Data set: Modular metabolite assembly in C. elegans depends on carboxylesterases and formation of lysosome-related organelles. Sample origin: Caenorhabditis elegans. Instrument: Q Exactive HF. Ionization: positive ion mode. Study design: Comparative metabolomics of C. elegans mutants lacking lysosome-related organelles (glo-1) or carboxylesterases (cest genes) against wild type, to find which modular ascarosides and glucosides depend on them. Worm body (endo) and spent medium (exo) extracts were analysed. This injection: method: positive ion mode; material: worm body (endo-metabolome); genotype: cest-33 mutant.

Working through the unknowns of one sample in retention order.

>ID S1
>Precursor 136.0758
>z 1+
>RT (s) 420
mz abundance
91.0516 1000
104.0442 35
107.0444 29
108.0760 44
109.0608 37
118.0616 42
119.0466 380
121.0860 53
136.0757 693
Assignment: The ion is C8H10NO+. A better scan would help confirm this.

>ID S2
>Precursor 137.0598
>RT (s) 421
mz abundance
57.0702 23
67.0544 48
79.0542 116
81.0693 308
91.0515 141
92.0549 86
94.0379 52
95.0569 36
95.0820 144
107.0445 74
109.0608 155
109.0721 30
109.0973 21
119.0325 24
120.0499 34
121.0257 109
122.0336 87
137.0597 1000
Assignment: The ion is C8H9O2+. A better scan would help confirm this.

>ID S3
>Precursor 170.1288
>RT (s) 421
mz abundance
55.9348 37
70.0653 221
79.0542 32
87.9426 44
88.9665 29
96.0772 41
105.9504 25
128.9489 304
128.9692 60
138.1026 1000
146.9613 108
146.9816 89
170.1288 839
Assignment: Ion formula probably C8H16N3O+. This spectrum alone may not be enough to confirm it.
Peak assignments: m/z 70.0653 C4H8N+ (C4H8N2O lost) | m/z 138.1026 C7H12N3+ (CH4O lost) | m/z 170.1288 precursor
Possible structures for C8H15N3O [M+H]+ (probability): CC(=O)CC1CCCN1C(=N)N (in silico): 0.10 | not listed: 0.90

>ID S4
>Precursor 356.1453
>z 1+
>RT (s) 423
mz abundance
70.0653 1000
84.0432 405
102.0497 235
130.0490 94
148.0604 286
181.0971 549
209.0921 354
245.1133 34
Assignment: The ion is C15H22N3O7+. This ion alone may not settle the call.

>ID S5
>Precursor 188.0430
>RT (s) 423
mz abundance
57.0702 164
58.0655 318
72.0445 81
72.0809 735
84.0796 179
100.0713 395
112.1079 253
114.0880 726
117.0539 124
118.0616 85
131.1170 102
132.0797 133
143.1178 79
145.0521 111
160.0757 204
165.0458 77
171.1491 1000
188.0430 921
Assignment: No confident match or formula.

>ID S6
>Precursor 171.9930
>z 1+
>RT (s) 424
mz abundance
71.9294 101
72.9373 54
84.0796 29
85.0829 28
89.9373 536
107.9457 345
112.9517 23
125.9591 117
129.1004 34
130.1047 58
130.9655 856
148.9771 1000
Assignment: Likely inorganic or metal-containing ion.

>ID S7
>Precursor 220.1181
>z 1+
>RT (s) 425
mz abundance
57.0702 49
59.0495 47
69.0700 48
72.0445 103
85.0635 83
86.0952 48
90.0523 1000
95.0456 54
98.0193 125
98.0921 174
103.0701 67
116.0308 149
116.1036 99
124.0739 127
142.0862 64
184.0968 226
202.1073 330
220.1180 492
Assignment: The ion is C9H18NO5+. This ion alone may not settle the call.

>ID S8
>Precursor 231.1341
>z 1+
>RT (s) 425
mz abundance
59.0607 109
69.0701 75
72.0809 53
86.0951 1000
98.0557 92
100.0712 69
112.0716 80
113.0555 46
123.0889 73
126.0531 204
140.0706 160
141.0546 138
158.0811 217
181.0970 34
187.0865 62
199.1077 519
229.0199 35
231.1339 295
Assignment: Ion formula probably C10H19N2O4+. This ion alone may not settle the call.
Peak assignments: m/z 59.0607 C2H7N2+ (C8H12O4 lost) | m/z 69.0701 C5H9+ (C5H10N2O4 lost) | m/z 72.0809 C4H10N+ (C6H9NO4 lost) | m/z 86.0951 C5H12N+ (C5H7NO4 lost) | m/z 140.0706 C7H10NO2+ (C3H9NO2 lost) | m/z 141.0546 C7H9O3+ (C3H10N2O lost) | m/z 231.1339 precursor

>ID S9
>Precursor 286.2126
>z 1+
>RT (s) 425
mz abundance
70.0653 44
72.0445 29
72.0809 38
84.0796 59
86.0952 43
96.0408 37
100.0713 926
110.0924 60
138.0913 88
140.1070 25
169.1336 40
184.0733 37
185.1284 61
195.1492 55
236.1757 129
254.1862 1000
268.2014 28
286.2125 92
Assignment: Ion formula probably C14H28N3O3+. This spectrum alone may not be enough to confirm it.

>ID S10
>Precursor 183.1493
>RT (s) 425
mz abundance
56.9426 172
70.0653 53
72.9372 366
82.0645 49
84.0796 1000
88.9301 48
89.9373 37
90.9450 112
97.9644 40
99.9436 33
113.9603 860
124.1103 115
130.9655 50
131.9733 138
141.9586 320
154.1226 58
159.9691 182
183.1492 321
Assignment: Likely inorganic or metal-containing ion.

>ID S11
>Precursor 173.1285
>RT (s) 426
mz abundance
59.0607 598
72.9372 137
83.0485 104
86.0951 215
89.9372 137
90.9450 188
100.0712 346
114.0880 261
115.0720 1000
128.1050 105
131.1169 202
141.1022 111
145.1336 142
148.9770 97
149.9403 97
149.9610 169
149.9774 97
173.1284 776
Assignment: Ion C8H17N2O2+, likely [M+H]+ of C8H16N2O2; structure open.

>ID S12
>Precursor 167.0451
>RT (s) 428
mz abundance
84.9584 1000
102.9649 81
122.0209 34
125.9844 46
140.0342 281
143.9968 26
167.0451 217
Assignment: Ion formula probably C7H7N2O3+. This spectrum alone may not be enough to confirm it. Much of the strong signal is not assigned to this ion.

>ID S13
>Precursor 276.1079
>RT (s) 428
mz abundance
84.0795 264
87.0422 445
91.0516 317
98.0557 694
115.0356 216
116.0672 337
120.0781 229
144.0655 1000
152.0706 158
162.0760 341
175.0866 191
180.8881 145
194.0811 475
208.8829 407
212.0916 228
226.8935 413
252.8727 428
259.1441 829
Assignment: Neutral losses: C5H8O4 to 144.0655. Fragments with one fitting formula: 162.0760 C7H8N5+.

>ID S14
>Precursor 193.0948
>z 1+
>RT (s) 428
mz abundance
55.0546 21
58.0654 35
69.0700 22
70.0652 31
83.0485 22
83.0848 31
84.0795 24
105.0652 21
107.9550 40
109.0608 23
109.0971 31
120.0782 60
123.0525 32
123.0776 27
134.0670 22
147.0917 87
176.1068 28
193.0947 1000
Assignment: Fragments with one fitting formula: 105.0652 C3H9N2O2+, 83.0848 C6H11+, 83.0485 C5H7O+.

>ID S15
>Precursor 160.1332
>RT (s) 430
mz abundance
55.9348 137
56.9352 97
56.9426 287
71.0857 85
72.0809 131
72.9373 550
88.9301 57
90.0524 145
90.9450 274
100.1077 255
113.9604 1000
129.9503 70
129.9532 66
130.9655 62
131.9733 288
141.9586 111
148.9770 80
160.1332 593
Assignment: Ion formula probably C8H18NO2+. Much of the strong signal is not assigned to this ion.

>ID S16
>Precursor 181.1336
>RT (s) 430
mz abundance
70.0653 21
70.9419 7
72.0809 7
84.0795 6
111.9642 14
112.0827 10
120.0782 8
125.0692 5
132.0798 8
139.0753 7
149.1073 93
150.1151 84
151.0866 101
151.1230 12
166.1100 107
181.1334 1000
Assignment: Ion formula probably C10H17N2O+.

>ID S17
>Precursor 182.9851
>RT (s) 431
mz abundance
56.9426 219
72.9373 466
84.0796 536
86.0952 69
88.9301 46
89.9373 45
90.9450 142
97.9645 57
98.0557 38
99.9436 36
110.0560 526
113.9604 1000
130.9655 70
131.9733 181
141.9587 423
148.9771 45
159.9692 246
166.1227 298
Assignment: Likely inorganic or metal-containing ion. A better scan would help confirm this.

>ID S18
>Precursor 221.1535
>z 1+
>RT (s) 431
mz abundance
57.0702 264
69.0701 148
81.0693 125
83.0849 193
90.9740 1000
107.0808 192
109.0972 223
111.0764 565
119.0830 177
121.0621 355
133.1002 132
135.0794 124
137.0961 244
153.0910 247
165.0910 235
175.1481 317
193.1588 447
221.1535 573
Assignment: Ion formula probably C14H21O2+. This spectrum alone may not be enough to confirm it.

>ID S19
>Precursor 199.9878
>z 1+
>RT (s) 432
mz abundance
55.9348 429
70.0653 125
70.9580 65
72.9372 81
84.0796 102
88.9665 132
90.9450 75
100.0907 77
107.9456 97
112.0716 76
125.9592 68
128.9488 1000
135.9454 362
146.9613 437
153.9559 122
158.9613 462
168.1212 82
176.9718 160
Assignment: Likely inorganic or metal-containing ion.

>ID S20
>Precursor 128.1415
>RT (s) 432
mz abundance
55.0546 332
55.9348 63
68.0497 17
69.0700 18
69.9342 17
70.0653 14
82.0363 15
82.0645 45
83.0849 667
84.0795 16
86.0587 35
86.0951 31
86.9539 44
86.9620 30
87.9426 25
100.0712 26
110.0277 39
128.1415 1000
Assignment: Fragments with one fitting formula: 83.0849 C6H11+.

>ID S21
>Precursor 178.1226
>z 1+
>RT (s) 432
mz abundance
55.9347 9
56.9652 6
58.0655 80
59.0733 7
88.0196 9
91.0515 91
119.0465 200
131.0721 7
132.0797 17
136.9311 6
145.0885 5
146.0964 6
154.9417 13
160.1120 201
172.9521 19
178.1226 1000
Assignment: Ion C11H16NO+, likely [M+H]+ of C11H15NO; structure open.

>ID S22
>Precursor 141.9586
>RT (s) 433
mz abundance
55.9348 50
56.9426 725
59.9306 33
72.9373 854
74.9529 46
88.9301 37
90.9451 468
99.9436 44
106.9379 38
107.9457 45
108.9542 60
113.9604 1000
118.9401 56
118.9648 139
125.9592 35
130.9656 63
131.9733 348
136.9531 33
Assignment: Likely inorganic or metal-containing ion.

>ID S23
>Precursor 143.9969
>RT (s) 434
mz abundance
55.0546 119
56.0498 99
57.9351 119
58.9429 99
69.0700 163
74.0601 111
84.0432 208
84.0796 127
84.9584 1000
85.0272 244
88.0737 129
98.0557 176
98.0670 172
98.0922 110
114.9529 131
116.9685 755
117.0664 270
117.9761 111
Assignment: Likely inorganic or metal-containing ion.

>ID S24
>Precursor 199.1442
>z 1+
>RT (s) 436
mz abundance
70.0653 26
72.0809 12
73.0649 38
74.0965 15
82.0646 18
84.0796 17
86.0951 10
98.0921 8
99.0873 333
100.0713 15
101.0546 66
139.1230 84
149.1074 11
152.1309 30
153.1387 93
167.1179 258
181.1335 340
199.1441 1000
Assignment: The ion is C10H19N2O2+. A better scan would help confirm this.

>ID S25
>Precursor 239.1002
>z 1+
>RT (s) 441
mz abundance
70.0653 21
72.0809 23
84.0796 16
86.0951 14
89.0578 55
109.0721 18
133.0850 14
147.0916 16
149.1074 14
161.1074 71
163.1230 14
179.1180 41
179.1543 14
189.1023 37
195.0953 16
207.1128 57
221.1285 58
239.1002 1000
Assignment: Fragments with one fitting formula: 133.0850 C6H13O3+.
